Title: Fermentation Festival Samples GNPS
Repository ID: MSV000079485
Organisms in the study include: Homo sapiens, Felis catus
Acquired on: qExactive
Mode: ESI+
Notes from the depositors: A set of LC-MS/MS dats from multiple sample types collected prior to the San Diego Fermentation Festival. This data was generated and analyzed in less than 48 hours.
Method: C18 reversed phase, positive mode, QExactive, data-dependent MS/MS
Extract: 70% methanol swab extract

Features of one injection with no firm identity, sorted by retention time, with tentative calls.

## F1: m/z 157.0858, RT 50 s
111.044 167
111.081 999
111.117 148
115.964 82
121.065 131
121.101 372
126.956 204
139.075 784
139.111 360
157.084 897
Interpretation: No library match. No confident formula. By mass alone: 111.081 C7H11O+, 111.044 C6H7O2+.

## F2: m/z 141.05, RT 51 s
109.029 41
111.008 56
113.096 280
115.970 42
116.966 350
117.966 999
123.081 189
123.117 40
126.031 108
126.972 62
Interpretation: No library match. No confident formula.

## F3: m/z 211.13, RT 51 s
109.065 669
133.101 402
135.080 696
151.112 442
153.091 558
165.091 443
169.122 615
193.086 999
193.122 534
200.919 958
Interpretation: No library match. No confident formula. By mass alone: 169.122 C10H17O2+.

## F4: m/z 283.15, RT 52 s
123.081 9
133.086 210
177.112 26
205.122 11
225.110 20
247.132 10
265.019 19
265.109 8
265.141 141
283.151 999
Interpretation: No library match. No confident formula.

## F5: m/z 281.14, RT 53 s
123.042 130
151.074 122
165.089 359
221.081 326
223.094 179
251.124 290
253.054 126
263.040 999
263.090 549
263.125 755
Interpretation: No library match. No confident formula.

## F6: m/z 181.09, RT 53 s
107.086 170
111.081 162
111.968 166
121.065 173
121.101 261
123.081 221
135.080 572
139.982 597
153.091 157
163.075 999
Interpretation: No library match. No confident formula.

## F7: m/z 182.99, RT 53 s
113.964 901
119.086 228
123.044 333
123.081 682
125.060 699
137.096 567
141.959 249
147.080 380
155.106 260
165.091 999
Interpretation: Likely inorganic or metal-containing ion. A better scan would help confirm this. Confidence 0.78.

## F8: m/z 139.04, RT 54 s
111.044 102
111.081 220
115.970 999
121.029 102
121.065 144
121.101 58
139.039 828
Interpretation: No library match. No confident formula. By mass alone: 111.044 C6H7O2+.

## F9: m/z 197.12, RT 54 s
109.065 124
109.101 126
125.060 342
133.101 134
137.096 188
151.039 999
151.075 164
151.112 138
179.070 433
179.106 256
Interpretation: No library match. No confident formula.

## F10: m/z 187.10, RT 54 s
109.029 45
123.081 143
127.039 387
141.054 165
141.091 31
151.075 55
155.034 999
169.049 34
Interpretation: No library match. No confident formula.

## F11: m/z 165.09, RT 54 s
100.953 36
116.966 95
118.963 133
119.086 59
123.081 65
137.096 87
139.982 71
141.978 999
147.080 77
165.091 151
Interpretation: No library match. No confident formula. By mass alone: 123.081 C8H11O+, 119.086 C9H11+.

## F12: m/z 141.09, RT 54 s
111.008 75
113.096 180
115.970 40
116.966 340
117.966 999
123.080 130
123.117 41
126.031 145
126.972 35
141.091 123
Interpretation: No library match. No confident formula. By mass alone: 123.080 C8H11O+, 113.096 C7H13O+.

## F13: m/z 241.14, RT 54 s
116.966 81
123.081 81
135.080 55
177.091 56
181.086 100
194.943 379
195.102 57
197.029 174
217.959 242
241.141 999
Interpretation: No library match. No confident formula.

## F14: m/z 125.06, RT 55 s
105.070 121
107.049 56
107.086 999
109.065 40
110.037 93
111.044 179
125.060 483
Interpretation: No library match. No confident formula. By mass alone: 111.044 C6H7O2+, 107.049 C7H7O+.

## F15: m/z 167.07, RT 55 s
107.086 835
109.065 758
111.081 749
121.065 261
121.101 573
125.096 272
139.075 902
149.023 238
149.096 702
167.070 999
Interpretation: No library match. No confident formula. By mass alone: 121.065 C8H9O+, 111.081 C7H11O+, 109.065 C7H9O+, 107.086 C8H11+.

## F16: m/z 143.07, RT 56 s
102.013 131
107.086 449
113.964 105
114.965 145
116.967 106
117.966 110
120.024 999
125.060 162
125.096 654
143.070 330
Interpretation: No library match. No confident formula. By mass alone: 125.060 C7H9O2+.

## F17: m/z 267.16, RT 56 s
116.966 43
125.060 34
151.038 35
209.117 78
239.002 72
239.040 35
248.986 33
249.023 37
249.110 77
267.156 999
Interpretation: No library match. No confident formula. By mass alone: 125.060 C7H9O2+.

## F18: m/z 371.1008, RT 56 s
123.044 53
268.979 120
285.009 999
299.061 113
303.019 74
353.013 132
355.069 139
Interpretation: Likely siloxane background ion. Confidence 0.95.

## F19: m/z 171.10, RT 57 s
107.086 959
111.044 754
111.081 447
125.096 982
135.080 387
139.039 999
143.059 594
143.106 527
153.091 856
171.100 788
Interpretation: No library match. No confident formula. By mass alone: 125.096 C8H13O+, 111.081 C7H11O+, 111.044 C6H7O2+, 107.086 C8H11+.

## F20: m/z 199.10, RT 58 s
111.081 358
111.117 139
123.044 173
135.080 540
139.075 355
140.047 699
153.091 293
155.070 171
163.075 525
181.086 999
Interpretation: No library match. No confident formula. By mass alone: 111.117 C8H15+.

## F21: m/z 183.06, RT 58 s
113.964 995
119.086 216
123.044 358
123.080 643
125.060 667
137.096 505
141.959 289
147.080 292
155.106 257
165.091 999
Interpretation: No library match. No confident formula. By mass alone: 123.080 C8H11O+.

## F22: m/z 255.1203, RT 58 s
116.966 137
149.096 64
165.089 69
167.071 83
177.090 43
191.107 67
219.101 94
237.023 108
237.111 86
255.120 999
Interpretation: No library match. No confident formula.

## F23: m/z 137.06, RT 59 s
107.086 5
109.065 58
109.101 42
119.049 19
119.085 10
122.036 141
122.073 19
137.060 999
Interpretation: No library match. No confident formula. By mass alone: 109.065 C7H9O+.

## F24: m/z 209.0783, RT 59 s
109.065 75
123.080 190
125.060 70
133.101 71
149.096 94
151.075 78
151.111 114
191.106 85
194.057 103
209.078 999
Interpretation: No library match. No confident formula. By mass alone: 123.080 C8H11O+, 109.065 C7H9O+.

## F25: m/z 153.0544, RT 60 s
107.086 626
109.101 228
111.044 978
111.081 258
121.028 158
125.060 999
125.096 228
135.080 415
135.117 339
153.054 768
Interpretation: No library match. No confident formula. By mass alone: 125.060 C7H9O2+, 111.044 C6H7O2+.

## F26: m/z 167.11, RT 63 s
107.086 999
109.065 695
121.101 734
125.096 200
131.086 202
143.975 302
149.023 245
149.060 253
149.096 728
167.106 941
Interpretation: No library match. No confident formula.

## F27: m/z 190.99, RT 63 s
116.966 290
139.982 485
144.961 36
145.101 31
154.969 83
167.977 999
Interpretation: Likely inorganic or metal-containing ion. Confidence 0.80.

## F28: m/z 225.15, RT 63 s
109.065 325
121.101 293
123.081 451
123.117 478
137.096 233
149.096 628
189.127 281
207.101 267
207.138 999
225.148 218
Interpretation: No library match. No confident formula. By mass alone: 149.096 C10H13O+, 123.117 C9H15+, 123.081 C8H11O+, 109.065 C7H9O+.

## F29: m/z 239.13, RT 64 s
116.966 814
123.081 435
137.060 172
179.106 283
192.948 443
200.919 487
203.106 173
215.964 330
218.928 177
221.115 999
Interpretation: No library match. No confident formula.

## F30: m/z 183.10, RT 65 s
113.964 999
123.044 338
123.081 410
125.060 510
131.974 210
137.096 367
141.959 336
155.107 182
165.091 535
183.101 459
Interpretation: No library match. No confident formula. By mass alone: 125.060 C7H9O2+, 123.081 C8H11O+, 123.044 C7H7O2+.

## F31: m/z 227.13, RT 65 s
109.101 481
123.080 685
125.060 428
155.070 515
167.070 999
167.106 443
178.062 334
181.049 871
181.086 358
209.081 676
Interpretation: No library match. No confident formula. By mass alone: 109.101 C8H13+.

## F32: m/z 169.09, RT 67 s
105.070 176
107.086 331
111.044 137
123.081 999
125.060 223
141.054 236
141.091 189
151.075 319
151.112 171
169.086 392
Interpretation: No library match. No confident formula.

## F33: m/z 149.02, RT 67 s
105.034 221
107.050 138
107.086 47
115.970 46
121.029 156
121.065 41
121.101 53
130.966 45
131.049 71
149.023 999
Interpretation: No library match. No confident formula.

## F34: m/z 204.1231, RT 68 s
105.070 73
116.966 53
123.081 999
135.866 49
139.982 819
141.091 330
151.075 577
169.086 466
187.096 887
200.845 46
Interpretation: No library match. No confident formula.
